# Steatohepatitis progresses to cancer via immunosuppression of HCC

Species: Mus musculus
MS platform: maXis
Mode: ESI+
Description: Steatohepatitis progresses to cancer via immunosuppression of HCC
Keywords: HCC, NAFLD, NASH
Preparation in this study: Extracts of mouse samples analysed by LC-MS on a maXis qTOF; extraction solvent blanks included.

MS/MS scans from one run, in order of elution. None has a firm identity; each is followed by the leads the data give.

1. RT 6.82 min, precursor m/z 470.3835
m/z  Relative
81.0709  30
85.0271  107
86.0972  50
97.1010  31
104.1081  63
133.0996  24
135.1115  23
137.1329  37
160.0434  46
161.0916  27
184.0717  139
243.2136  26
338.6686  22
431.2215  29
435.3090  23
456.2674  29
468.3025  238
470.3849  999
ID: Low-mass fragments fit 161.0916 C6H13N2O3+, 137.1329 C10H17+, 104.1081 C5H14NO+, 97.1010 C7H13+, 86.0972 C5H12N+, 81.0709 C6H9+. Possible markers: 104.1081 (choline).

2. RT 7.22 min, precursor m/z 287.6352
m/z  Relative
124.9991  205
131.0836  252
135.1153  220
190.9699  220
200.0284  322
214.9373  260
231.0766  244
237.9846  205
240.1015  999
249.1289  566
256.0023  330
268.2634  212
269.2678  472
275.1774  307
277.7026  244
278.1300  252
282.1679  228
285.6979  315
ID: No annotation.

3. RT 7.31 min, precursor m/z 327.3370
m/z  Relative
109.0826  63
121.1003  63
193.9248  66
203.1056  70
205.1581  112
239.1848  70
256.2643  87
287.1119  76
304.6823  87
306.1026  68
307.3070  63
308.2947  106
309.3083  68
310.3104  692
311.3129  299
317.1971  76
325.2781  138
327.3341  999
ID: Precursor loses NH3 to 310.3104.

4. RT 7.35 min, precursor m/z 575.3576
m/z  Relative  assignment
113.0243  67  C5H5O3+
126.0222  73
131.0336  70  C5H7O4+
141.0181  165  C6H5O4+
159.0290  81  C6H7O5+
161.1346  85
175.1138  77
263.2404  113
308.0973  64
381.3188  134
383.3283  285
384.3332  212
399.3265  999  C27H43O2+
400.3288  319
401.3435  175  C27H45O2+
402.3395  78
572.3824  76
575.3569  962  precursor
ID: Best ion formula, uncertain: C33H51O8+.

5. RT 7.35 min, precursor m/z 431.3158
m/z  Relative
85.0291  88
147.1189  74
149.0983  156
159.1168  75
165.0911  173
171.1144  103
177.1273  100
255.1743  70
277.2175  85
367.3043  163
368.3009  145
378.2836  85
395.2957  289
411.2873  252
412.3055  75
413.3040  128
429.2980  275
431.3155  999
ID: Ion formula C27H43O4+; adduct and structure open.

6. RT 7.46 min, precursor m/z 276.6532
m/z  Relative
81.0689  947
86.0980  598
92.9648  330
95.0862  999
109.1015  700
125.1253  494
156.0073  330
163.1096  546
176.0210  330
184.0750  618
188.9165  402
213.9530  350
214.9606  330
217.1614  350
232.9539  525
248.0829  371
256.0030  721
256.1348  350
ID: Unassigned.

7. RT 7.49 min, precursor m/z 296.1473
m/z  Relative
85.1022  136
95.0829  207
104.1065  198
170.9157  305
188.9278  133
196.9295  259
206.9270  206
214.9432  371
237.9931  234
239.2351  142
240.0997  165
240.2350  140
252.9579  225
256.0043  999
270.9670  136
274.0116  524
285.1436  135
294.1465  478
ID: Low-mass fragments fit 104.1065 C5H14NO+, 85.1022 C6H13+. Possible markers: 104.1065 (choline).

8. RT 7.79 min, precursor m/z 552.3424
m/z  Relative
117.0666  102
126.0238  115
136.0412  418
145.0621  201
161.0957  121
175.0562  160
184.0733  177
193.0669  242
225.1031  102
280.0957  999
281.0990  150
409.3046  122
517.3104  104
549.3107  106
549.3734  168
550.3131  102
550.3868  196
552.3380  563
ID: No annotation.

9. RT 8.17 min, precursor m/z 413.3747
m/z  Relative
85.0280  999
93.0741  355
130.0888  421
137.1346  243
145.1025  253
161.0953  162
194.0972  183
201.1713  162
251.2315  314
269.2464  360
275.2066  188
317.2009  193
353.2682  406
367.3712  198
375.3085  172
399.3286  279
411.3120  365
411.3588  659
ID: Precursor loses CH2O2 to 367.3712. Low-mass fragments fit 85.0280 C4H5O2+.

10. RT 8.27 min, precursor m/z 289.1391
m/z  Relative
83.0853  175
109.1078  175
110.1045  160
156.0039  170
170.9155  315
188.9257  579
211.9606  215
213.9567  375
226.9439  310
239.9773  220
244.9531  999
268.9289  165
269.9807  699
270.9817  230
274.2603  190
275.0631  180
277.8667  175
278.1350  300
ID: Low-mass fragments fit 83.0853 C6H11+.

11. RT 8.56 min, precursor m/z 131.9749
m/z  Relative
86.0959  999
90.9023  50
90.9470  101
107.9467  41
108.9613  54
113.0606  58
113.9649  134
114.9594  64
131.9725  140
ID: Reads as iron adduct ion (FeC2H6NO2+).

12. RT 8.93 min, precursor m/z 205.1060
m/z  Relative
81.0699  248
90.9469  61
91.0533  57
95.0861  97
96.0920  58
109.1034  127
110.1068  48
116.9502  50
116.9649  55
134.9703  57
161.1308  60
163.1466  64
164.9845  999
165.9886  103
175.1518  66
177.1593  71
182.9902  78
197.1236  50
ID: Low-mass fragments fit 95.0861 C7H11+, 81.0699 C6H9+.

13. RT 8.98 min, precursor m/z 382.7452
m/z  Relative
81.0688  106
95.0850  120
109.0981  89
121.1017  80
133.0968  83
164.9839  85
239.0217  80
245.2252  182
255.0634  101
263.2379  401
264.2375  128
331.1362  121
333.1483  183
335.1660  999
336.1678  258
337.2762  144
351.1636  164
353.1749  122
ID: Low-mass fragments fit 133.0968 C5H13N2O2+, 121.1017 C9H13+, 95.0850 C7H11+.

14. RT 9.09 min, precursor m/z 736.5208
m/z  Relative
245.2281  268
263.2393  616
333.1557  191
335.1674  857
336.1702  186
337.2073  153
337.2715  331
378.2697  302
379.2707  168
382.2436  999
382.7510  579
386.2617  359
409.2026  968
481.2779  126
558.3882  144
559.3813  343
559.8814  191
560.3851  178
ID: Not annotated.

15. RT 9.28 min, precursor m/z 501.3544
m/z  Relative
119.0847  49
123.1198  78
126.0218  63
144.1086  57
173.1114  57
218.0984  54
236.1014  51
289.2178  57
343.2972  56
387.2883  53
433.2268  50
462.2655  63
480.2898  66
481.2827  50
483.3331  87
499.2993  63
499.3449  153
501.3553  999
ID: No annotation.

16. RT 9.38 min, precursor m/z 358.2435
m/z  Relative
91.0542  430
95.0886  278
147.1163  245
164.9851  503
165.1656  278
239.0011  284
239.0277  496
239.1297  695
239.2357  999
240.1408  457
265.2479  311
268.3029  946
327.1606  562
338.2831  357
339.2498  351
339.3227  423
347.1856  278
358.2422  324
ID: Best ion formula, uncertain: C15H36NO8+. This spectrum alone may not be enough to confirm it. Much of the strong signal is not assigned to this ion.

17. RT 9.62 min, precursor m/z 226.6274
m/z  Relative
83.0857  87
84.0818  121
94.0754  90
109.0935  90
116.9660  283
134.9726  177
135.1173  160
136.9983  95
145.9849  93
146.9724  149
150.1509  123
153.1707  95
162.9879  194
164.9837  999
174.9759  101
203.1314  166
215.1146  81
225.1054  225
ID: Unknown.

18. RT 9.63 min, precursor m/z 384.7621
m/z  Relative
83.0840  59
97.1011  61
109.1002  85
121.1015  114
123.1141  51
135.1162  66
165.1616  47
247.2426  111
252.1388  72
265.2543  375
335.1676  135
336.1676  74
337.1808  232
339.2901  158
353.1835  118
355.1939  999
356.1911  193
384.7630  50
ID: Low-mass fragments fit 121.1015 C9H13+, 97.1011 C7H13+.

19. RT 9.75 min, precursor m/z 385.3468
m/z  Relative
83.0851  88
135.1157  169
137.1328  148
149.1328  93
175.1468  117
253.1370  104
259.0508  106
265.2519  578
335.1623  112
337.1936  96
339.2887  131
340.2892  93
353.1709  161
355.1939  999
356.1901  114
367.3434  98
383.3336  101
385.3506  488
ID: Best ion formula, uncertain: C27H45O+. Much of the strong signal is not assigned to this ion.

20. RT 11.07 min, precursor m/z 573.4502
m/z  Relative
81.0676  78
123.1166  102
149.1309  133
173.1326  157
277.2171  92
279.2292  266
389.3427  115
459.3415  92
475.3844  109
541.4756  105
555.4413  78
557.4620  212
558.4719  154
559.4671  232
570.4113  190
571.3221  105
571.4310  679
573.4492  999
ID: Precursor loses H2O to 555.4413. Low-mass fragments fit 173.1326 C13H17+, 123.1166 C9H15+.

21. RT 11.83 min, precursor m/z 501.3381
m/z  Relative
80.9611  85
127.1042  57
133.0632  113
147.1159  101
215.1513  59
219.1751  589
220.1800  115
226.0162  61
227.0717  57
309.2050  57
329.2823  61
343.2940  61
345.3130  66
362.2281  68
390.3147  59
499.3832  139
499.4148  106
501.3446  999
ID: No confident match or formula.

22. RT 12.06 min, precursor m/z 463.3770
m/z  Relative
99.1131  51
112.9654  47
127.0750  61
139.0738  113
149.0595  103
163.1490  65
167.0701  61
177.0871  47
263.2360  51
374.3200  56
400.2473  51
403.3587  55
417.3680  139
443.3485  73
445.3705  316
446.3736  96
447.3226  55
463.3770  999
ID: Best ion formula, uncertain: C29H51O4+.

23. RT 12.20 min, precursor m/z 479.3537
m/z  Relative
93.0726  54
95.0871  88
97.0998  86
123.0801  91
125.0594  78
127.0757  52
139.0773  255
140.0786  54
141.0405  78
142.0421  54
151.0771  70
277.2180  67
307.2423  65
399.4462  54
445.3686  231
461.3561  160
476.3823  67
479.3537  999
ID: Precursor loses H2S to 445.3686.

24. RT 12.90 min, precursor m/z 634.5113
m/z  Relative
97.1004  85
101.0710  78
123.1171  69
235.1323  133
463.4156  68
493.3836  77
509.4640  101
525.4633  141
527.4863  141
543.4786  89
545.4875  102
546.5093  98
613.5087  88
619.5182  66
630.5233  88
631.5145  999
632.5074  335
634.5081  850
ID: Low-mass fragments fit 123.1171 C9H15+, 101.0710 C4H9N2O+, 97.1004 C7H13+.

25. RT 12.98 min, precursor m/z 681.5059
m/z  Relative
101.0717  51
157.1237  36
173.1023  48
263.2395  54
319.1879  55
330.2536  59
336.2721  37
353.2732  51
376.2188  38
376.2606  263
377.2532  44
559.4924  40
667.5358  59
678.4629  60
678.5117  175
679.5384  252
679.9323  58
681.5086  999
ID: Low-mass fragments fit 173.1023 C6H13N4O2+, 101.0717 C4H9N2O+.
